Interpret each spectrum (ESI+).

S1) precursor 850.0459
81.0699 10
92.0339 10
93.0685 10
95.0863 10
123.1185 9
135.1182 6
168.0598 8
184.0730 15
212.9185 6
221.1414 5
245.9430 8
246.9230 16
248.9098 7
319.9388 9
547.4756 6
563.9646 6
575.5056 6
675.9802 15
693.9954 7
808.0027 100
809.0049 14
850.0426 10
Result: Losses from the precursor: C3H6 to 808.0027. Formula: undetermined. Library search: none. Elutes at 4.8 min.

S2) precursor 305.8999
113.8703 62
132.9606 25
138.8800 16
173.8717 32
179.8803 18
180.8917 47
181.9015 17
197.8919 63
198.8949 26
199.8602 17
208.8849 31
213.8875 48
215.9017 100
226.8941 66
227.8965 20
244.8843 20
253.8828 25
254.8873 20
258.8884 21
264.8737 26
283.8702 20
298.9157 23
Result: Candidate ion formulas, none certain: C7H5BrN3O2S2+ 0.13. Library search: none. Elutes at 6.3 min.

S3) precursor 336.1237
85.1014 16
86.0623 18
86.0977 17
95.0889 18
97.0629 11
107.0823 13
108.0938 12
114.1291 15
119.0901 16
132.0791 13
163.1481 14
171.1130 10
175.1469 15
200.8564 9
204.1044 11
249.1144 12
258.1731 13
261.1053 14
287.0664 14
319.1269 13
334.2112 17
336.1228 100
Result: Tentative composition C18H19NNaO4+. This ion alone may not settle the call. Elutes at 5.6 min.

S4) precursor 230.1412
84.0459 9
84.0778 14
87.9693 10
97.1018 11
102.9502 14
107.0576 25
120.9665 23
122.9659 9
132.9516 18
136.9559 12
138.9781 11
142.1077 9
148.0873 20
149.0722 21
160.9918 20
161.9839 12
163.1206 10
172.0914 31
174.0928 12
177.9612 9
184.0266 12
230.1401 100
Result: Tentative composition C12H16N5+. This ion alone may not settle the call. Some main peaks are unassigned, so the spectrum may be mixed. Elutes at 6.2 min.

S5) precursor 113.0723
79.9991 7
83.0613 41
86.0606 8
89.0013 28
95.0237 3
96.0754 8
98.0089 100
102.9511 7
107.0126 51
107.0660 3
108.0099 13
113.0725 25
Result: Losses from the precursor: CH2O to 83.0613. Formula: undetermined. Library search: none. Elutes at 5.7 min.

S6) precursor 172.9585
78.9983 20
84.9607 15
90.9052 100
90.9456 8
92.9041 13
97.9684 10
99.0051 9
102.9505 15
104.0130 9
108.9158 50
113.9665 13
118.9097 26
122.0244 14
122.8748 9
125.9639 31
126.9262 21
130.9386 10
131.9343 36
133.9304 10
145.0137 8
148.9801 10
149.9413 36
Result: Likely inorganic or metal-containing ion. A better scan would help confirm this. Elutes at 6.5 min.

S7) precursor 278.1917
91.0552 69 C7H7+
92.0480 15 C6H6N+
108.0306 23
115.0567 12
117.0698 100 C9H9+
121.0318 10
123.0801 18
124.0873 12
126.9716 15
129.8960 15
133.0624 12
141.0694 10 C11H9+
149.0238 15
152.1082 13
154.0780 13
178.0795 15
191.0856 42 C15H11+
192.0874 18
207.1217 16
216.1157 13
218.1136 11
229.0018 22
Result: Tentative composition C20H24N+. Elutes at 4.9 min.

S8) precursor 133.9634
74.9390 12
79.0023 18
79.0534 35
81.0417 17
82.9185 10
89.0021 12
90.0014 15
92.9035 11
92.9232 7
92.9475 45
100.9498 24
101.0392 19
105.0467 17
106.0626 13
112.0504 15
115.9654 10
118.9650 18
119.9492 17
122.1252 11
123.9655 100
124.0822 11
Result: Likely inorganic or metal-containing ion. A better scan would help confirm this. Elutes at 5.1 min.

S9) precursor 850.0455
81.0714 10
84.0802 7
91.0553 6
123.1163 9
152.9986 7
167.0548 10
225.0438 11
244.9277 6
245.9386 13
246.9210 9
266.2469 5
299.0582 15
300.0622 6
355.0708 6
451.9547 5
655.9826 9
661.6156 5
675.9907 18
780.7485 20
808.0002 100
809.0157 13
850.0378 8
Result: Losses from the precursor: C3H6 to 808.0002. Formula: undetermined. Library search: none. Elutes at 5.3 min.

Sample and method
Acquired on: maXis
Run type: blank
Project: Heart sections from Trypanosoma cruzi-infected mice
